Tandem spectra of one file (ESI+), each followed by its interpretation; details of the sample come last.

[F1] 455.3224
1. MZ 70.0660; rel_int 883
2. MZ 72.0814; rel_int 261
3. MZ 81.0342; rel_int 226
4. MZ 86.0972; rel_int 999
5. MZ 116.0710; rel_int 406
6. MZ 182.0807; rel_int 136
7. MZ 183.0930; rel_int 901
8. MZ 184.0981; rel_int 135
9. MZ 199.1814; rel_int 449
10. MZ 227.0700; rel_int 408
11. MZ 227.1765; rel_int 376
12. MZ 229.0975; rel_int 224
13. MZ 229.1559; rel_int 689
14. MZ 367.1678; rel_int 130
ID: Tentative composition C23H43N4O5+. Retention 8.9 min.
Assigned peaks: 70.0660 = C4H8N+; 72.0814 = C4H10N+; 81.0342 = C5H5O+; 86.0972 = C5H12N+; 116.0710 = C5H10NO2+; 182.0807 = C7H10N4O2+•; 183.0930 = C12H11N2+; 199.1814 = C11H23N2O+; 227.1765 = C12H23N2O2+; 229.0975 = C13H13N2O2+; 229.1559 = C11H21N2O3+
Ranked candidates for C23H42N4O5 [M+H]+: Ile-Ile-Ile-Pro, CCC(C)C(N)C(=O)NC(C(=O)NC(C(=O)N1CCCC1C(=O)O)C(C)CC)C(C)CC, p=0.13; CC(C)CC(N)C(=O)NC(CC(C)C)C(=O)NC(CC(C)C)C(=O)N1CCCC1C(=O)O, p=0.04; CC(C)CC(N)C(=O)NC(CC(C)C)C(=O)N1CCCC1C(=O)NC(CC(C)C)C(=O)O, p=0.04; none of these, p=0.79

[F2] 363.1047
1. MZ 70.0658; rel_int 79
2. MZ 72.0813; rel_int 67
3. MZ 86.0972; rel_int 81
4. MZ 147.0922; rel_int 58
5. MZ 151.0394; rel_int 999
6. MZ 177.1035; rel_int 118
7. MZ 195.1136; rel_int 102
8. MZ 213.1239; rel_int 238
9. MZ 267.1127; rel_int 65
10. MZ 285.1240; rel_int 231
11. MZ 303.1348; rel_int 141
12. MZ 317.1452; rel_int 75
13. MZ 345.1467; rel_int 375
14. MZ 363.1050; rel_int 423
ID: Low-mass fragments fit 147.0922 C9H11N2+, 86.0972 C5H12N+, 72.0813 C4H10N+, 70.0658 C4H8N+. No formula scored well. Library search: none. Retention 8.9 min.

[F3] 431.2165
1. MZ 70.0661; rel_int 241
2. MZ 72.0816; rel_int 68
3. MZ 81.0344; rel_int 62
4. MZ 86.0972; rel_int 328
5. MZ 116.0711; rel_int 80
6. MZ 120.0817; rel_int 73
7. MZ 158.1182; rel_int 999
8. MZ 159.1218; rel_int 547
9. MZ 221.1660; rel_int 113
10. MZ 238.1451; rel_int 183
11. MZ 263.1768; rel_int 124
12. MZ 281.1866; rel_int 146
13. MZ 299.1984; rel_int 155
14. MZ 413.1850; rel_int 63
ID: Low-mass fragments fit 158.1182 C8H16NO2+, 120.0817 C8H10N+, 116.0711 C5H10NO2+, 86.0972 C5H12N+, 81.0344 C5H5O+, 72.0816 C4H10N+. No formula scored well. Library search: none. Retention 8.9 min.

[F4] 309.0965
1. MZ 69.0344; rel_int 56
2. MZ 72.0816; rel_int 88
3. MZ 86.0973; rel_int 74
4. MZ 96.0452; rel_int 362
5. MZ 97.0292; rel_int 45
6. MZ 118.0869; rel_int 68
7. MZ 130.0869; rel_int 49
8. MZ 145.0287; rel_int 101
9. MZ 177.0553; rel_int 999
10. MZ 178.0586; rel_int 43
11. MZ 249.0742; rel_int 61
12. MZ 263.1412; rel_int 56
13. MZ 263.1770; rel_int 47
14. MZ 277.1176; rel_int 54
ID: Tentative composition C15H17O7+. This spectrum alone may not be enough to confirm it. Retention 8.9 min.
Assigned peaks: 69.0344 = C4H5O+; 97.0292 = C5H5O2+; 145.0287 = C9H5O2+ (loss of C6H12O5); 177.0553 = C10H9O3+ (loss of C5H8O4)

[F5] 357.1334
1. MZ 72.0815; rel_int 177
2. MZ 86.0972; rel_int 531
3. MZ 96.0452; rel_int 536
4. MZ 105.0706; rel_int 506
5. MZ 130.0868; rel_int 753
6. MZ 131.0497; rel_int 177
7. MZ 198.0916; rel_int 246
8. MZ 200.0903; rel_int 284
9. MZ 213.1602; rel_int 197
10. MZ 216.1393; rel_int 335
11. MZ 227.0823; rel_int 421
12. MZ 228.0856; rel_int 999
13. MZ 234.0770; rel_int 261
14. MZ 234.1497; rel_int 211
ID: Low-mass fragments fit 130.0868 C6H12NO2+, 105.0706 C8H9+, 96.0452 C5H6NO+, 86.0972 C5H12N+, 72.0815 C4H10N+. No formula scored well. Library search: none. Retention 8.9 min.

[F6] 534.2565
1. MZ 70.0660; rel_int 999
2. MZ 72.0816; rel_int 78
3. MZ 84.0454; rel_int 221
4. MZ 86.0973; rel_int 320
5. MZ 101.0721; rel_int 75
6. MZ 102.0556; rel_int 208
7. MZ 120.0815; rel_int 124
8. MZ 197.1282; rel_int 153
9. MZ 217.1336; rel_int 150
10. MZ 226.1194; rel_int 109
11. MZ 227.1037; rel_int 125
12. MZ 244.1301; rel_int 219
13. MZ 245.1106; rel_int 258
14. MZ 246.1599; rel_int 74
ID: Low-mass fragments fit 120.0815 C8H10N+, 102.0556 C4H8NO2+, 86.0973 C5H12N+, 84.0454 C4H6NO+, 72.0816 C4H10N+, 70.0660 C4H8N+. No formula scored well. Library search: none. Retention 8.9 min.

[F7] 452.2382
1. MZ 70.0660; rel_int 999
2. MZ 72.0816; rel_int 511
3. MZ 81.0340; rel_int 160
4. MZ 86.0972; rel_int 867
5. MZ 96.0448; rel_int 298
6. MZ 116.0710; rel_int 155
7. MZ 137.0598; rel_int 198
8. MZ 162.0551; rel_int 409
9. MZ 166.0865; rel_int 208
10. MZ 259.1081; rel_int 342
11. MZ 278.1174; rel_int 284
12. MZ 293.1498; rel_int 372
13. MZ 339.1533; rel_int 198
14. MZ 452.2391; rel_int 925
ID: Tentative composition C22H34N3O7+. Another ion of the same compound would help confirm this. Retention 8.9 min.
Assigned peaks: 70.0660 = C4H8N+; 72.0816 = C4H10N+; 81.0340 = C5H5O+; 86.0972 = C5H12N+; 96.0448 = C5H6NO+; 116.0710 = C5H10NO2+; 137.0598 = C8H9O2+; 162.0551 = C9H8NO2+; 166.0865 = C9H12NO2+; 259.1081 = C14H15N2O3+ (loss of C8H19NO4); 293.1498 = C15H21N2O4+ (loss of C7H13NO3); 452.2391 = C22H34N3O7+ (precursor)

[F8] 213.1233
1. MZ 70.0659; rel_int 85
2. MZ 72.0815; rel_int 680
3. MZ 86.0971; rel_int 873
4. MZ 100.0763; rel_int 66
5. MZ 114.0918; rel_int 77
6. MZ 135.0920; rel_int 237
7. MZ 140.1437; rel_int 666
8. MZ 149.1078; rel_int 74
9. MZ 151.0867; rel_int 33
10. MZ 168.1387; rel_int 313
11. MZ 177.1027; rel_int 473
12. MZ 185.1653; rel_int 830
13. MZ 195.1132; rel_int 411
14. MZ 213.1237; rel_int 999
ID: C10H17N2O3+; most likely C10H16N2O3 as [M+H]+. No structure assigned. Retention 8.9 min.
Assigned peaks: 70.0659 = C4H8N+ (loss of C6H9NO3); 72.0815 = C4H10N+ (loss of C6H7NO3); 86.0971 = C5H12N+ (loss of C5H5NO3); 100.0763 = C5H10NO+ (loss of C5H7NO2); 114.0918 = C6H12NO+ (loss of C4H5NO2); 135.0920 = C8H11N2+ (loss of C2H6O3); 149.1078 = C9H13N2+ (loss of CH2O2 + H2O); 177.1027 = C10H13N2O+ (loss of 2 H2O); 195.1132 = C10H15N2O2+ (loss of H2O); 213.1237 = C10H17N2O3+ (precursor)

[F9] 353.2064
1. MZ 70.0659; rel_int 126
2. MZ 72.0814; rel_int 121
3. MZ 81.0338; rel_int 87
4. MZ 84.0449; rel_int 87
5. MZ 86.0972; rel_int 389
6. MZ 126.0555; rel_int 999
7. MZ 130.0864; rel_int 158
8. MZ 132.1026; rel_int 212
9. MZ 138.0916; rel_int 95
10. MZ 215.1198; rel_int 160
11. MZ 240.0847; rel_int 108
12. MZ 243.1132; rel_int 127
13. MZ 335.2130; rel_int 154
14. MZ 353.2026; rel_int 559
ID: Tentative formulas, best first: C18H29N2O5+ (score 0.85, explains 69%). The first would be C18H28N2O5 as [M+H]+. If C18H29N2O5+: fragments: 138.0916 C8H12NO+, 132.1026 C6H14NO2+, 130.0864 C6H12NO2+, 126.0555 C6H8NO2+, 86.0972 C5H12N+, 84.0449 C4H6NO+, 81.0338 C5H5O+, 72.0814 C4H10N+, 70.0659 C4H8N+. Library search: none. Retention 8.9 min.

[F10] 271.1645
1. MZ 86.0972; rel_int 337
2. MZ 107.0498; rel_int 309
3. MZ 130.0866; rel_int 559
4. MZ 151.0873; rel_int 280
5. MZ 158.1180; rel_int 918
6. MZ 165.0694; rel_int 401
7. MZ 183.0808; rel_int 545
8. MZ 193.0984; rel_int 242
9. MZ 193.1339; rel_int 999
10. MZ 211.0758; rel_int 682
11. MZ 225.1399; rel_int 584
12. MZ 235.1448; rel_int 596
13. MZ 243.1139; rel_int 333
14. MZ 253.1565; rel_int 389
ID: Tentative composition C13H23N2O4+. This scan alone may not settle the call. Retention 8.9 min.
Assigned peaks: 86.0972 = C5H12N+ (loss of C8H11NO4); 107.0498 = C7H7O+ (loss of C6H16N2O3); 130.0866 = C6H12NO2+ (loss of C7H11NO2); 151.0873 = C8H11N2O+ (loss of C5H12O3); 158.1180 = C8H16NO2+ (loss of C5H7NO2); 193.0984 = C10H13N2O2+ (loss of C3H10O2); 193.1339 = C11H17N2O+ (loss of C2H6O3); 235.1448 = C13H19N2O2+ (loss of 2 H2O); 253.1565 = C13H21N2O3+ (loss of H2O)

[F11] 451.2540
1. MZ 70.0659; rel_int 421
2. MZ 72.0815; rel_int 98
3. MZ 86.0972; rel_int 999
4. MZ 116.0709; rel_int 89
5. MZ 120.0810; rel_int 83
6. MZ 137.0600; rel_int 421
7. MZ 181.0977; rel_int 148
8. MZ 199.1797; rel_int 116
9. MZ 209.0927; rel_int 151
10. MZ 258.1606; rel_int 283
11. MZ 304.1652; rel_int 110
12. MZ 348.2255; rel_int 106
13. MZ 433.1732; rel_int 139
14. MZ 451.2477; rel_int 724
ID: Low-mass fragments fit 120.0810 C8H10N+, 116.0709 C5H10NO2+, 86.0972 C5H12N+, 72.0815 C4H10N+, 70.0659 C4H8N+. No formula scored well. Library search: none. Retention 8.9 min.

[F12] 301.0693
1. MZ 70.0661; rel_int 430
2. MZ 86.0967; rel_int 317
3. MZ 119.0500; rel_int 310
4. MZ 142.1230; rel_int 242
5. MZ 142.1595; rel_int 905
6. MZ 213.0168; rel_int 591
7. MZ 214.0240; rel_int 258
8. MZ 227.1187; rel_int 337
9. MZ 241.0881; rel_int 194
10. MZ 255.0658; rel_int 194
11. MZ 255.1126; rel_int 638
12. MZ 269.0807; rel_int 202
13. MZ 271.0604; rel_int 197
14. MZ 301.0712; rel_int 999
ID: Mass differences fit CH2O to 271.0604, CH2O2 to 255.0658. Low-mass fragments fit 86.0967 C5H12N+. No formula scored well. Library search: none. Retention 8.9 min.

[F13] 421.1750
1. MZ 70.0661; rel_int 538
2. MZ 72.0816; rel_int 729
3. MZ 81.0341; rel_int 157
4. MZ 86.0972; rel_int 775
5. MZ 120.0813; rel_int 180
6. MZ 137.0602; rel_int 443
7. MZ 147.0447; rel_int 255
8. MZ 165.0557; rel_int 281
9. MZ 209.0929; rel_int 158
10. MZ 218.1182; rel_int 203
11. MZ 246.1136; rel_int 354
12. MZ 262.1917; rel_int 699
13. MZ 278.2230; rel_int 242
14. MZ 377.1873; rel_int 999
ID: Mass differences fit CO2 to 377.1873. Low-mass fragments fit 120.0813 C8H10N+, 86.0972 C5H12N+, 81.0341 C5H5O+, 72.0816 C4H10N+. Tentative formulas, best first: C16H29N4O7S+ (score 0.14, explains 89%). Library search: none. Retention 8.9 min.

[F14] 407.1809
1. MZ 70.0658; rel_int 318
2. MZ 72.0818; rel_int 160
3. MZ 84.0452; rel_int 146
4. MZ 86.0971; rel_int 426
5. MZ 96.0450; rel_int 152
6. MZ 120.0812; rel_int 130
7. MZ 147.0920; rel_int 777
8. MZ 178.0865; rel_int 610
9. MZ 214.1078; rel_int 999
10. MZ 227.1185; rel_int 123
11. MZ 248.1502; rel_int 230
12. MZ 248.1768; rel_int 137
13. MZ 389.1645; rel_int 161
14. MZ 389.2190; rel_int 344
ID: C20H27N2O7+; most likely C20H26N2O7 as [M+H]+. No structure assigned. Likely class: Carboxylic acids and derivatives. Retention 8.9 min.
Assigned peaks: 70.0658 = C4H8N+; 72.0818 = C4H10N+; 84.0452 = C4H6NO+; 86.0971 = C5H12N+; 96.0450 = C5H6NO+; 120.0812 = C8H10N+; 147.0920 = C9H11N2+; 178.0865 = C10H12NO2+; 214.1078 = C10H16NO4+ (loss of C10H11NO3); 227.1185 = C14H15N2O+ (loss of C6H12O6); 248.1502 = C11H22NO5+ (loss of C9H5NO2)

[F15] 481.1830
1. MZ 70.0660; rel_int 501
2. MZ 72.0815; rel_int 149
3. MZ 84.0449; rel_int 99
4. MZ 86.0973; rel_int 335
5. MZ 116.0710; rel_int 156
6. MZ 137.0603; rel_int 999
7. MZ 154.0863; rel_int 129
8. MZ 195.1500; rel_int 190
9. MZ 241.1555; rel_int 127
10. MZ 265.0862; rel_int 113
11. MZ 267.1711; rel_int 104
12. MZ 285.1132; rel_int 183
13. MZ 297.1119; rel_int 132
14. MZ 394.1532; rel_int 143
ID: Low-mass fragments fit 116.0710 C5H10NO2+, 86.0973 C5H12N+, 84.0449 C4H6NO+, 72.0815 C4H10N+, 70.0660 C4H8N+. No formula scored well. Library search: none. Retention 8.9 min.

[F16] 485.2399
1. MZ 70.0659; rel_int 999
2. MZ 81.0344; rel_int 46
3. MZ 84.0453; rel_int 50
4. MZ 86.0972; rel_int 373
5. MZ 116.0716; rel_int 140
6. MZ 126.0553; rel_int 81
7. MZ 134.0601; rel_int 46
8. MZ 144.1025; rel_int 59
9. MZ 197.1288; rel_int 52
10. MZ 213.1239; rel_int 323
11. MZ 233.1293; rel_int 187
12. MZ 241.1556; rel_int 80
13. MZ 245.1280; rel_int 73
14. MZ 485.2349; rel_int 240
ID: Low-mass fragments fit 144.1025 C7H14NO2+, 126.0553 C6H8NO2+, 116.0716 C5H10NO2+, 86.0972 C5H12N+, 70.0659 C4H8N+. No formula scored well. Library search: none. Retention 8.9 min.

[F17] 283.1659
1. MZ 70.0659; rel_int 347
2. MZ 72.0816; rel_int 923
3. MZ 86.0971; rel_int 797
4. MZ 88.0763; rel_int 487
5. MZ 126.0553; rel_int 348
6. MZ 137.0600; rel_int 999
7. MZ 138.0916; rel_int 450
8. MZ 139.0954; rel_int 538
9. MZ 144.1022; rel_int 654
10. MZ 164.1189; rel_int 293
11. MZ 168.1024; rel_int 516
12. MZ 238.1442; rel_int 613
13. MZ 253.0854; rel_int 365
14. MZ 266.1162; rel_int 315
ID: Tentative composition C14H23N2O4+. This scan alone may not settle the call. Retention 8.9 min.
Assigned peaks: 70.0659 = C4H8N+; 72.0816 = C4H10N+; 86.0971 = C5H12N+ (loss of C9H11NO4); 88.0763 = C4H10NO+ (loss of C10H13NO3); 126.0553 = C6H8NO2+ (loss of C8H15NO2); 137.0600 = C8H9O2+ (loss of C6H14N2O2); 138.0916 = C8H12NO+ (loss of C6H11NO3); 144.1022 = C7H14NO2+ (loss of C7H9NO2); 168.1024 = C9H14NO2+ (loss of C5H9NO2); 238.1442 = C13H20NO3+ (loss of CH3NO)

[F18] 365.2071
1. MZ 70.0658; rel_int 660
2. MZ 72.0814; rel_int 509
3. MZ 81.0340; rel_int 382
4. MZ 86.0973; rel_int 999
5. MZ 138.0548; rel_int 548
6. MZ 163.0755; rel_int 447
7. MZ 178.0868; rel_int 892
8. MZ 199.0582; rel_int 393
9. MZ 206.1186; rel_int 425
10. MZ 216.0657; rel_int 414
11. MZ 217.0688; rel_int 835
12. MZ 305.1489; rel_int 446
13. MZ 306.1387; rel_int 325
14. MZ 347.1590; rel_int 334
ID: Low-mass fragments fit 86.0973 C5H12N+, 81.0340 C5H5O+, 72.0814 C4H10N+, 70.0658 C4H8N+. No formula scored well. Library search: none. Retention 8.9 min.

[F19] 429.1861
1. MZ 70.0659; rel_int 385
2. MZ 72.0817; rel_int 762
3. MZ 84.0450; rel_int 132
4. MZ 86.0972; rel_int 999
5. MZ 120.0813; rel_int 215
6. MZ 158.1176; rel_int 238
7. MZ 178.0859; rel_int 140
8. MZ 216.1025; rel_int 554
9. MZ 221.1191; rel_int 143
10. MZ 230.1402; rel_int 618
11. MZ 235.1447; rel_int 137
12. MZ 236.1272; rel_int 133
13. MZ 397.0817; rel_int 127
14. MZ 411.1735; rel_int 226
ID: Low-mass fragments fit 120.0813 C8H10N+, 86.0972 C5H12N+, 84.0450 C4H6NO+, 72.0817 C4H10N+, 70.0659 C4H8N+. No formula scored well. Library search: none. Retention 8.9 min.

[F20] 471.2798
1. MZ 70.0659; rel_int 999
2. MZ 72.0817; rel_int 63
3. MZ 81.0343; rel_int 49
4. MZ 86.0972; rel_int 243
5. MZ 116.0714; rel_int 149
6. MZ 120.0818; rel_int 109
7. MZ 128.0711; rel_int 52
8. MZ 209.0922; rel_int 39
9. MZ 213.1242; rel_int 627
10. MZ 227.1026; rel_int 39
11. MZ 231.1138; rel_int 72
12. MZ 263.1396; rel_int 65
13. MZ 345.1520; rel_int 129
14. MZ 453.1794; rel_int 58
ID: Low-mass fragments fit 128.0711 C6H10NO2+, 120.0818 C8H10N+, 116.0714 C5H10NO2+, 86.0972 C5H12N+, 72.0817 C4H10N+, 70.0659 C4H8N+. No formula scored well. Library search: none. Retention 8.9 min.

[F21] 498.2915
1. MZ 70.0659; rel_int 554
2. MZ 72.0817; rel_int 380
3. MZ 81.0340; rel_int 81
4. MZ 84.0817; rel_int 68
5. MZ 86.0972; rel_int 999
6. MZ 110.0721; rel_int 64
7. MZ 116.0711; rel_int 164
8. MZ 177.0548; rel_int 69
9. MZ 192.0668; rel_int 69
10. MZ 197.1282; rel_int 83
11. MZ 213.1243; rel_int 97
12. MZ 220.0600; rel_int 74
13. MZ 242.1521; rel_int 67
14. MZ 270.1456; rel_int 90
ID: Tentative composition C23H40N5O7+. Another ion of the same compound would help confirm this. Retention 8.9 min.
Assigned peaks: 70.0659 = C4H8N+; 72.0817 = C4H10N+; 81.0340 = C5H5O+; 84.0817 = C5H10N+; 86.0972 = C5H12N+; 110.0721 = C5H8N3+; 116.0711 = C5H10NO2+; 177.0548 = C10H9O3+; 192.0668 = C10H10NO3+; 213.1243 = C10H17N2O3+; 270.1456 = C12H20N3O4+

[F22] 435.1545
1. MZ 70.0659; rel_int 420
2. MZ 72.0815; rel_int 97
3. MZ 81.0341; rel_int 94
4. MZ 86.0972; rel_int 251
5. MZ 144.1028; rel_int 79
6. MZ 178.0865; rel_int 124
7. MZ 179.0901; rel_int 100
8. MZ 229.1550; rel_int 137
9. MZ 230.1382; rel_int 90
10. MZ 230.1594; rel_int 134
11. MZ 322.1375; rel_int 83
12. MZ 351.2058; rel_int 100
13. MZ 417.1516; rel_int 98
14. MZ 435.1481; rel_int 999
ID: Low-mass fragments fit 144.1028 C7H14NO2+, 86.0972 C5H12N+, 81.0341 C5H5O+, 72.0815 C4H10N+, 70.0659 C4H8N+. No formula scored well. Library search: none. Retention 8.9 min.

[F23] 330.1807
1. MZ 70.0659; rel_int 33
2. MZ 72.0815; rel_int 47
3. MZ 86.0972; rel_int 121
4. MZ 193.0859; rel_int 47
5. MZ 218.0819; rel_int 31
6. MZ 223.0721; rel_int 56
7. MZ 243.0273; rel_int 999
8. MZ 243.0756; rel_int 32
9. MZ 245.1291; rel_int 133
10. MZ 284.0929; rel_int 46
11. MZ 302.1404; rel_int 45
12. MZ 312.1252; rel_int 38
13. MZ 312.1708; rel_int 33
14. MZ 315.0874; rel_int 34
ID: Composition C18H24N3O3+; not identified further. Another ion of the same compound would help confirm this. Much of the strong signal is not assigned to this ion. Retention 9.0 min.

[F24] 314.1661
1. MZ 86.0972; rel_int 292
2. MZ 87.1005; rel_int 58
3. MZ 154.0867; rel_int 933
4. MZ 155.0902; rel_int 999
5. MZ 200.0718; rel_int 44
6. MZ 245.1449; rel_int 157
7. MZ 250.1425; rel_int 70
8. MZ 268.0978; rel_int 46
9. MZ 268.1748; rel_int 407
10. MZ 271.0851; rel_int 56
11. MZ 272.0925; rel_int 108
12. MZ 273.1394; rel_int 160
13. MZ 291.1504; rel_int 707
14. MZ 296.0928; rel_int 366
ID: Low-mass fragments fit 86.0972 C5H12N+. No formula scored well. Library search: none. Retention 9.0 min.

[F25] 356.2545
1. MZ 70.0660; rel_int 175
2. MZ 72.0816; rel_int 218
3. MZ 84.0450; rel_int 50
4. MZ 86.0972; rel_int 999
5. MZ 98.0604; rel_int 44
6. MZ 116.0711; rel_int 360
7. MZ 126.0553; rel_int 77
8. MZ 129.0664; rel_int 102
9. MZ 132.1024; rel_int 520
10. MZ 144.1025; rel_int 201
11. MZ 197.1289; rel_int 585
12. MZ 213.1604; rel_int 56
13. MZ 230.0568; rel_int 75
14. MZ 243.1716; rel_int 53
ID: C18H34N3O4+; most likely C18H33N3O4 as [M+H]+. No structure assigned. Likely class: Carboxylic acids and derivatives. Retention 9.0 min.
Assigned peaks: 70.0660 = C4H8N+; 72.0816 = C4H10N+; 84.0450 = C4H6NO+; 86.0972 = C5H12N+; 98.0604 = C5H8NO+; 116.0711 = C5H10NO2+; 126.0553 = C6H8NO2+; 129.0664 = C5H9N2O2+; 132.1024 = C6H14NO2+; 144.1025 = C7H14NO2+; 197.1289 = C10H17N2O2+ (loss of C8H17NO2); 213.1604 = C11H21N2O2+ (loss of C7H13NO2); 243.1716 = C12H23N2O3+ (loss of C6H11NO)
Ranked candidates for C18H33N3O4 [M+H]+: CCOC(=O)C1CCCN1C(=O)C(NC(=O)C(N)C(C)C)C(C)CC (in silico), p=0.10; CCOC(=O)C1CCCN1C(=O)C(NC(=O)C(N)CC(C)C)C(C)C (in silico), p=0.03; CCOC(=O)C1CCCN1C(=O)C(CC(C)C)NC(=O)C(N)C(C)C (in silico), p=0.03; none of these, p=0.84

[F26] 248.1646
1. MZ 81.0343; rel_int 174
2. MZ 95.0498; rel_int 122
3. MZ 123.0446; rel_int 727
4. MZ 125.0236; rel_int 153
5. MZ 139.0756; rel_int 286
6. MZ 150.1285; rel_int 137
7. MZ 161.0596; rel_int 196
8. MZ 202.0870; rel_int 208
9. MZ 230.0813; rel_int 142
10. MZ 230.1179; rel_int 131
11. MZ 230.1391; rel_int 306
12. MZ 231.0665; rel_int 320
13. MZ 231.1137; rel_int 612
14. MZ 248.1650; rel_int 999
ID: Tentative composition C15H22NO2+. Retention 9.0 min.

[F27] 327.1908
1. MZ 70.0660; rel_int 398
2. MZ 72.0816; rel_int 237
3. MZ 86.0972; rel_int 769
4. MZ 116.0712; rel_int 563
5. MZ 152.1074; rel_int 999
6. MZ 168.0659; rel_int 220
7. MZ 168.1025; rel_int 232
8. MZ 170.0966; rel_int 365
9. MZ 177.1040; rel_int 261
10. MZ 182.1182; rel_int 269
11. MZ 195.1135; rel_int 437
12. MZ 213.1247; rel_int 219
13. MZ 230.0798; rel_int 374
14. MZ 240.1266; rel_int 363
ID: Tentative composition C16H27N2O5+. Another ion of the same compound would help confirm this. Retention 9.0 min.
Assigned peaks: 70.0660 = C4H8N+; 72.0816 = C4H10N+; 86.0972 = C5H12N+; 116.0712 = C5H10NO2+; 152.1074 = C9H14NO+ (loss of C7H13NO4); 168.0659 = C8H10NO3+ (loss of C8H17NO2); 168.1025 = C9H14NO2+ (loss of C7H13NO3); 170.0966 = C12H12N+ (loss of C4H15NO5); 177.1040 = C10H13N2O+ (loss of C6H14O4); 182.1182 = C10H16NO2+ (loss of C6H11NO3); 195.1135 = C10H15N2O2+ (loss of C6H12O3); 213.1247 = C10H17N2O3+ (loss of C6H10O2); 240.1266 = C15H16N2O+•

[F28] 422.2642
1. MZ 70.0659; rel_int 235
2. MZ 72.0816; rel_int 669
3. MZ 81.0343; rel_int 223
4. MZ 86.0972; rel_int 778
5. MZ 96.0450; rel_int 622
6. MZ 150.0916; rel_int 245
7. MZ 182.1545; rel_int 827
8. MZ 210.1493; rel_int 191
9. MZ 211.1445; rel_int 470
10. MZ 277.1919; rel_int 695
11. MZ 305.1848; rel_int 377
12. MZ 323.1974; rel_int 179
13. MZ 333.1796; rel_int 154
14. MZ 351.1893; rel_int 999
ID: Low-mass fragments fit 96.0450 C5H6NO+, 86.0972 C5H12N+, 81.0343 C5H5O+, 72.0816 C4H10N+, 70.0659 C4H8N+. No formula scored well. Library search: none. Retention 9.0 min.

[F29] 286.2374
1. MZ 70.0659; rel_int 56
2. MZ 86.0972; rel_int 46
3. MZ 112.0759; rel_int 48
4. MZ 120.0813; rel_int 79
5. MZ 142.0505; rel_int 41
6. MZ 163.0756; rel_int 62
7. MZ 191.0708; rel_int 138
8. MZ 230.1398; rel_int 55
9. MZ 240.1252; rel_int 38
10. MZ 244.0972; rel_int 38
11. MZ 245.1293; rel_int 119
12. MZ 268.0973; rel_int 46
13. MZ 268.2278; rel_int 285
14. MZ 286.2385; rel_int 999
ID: Tentative composition C16H32NO3+. This spectrum alone may not be enough to confirm it. Retention 9.0 min.

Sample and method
Source given for the study: cereal vinegar sediment (food)
Acquired on: Q Exactive HF-X
Study design: Untargeted LC-MS/MS profiling of the metabolite composition of cereal vinegar sediment, a precipitate from traditional grain vinegar. Runs are replicate extracts of the same sediment in positive mode; the hepatoprotective mouse study is not part of these runs.
Method: positive mode, HSS T3, Q Exactive HF-X
Extract: 80% methanol
Material: cereal vinegar sediment
Study: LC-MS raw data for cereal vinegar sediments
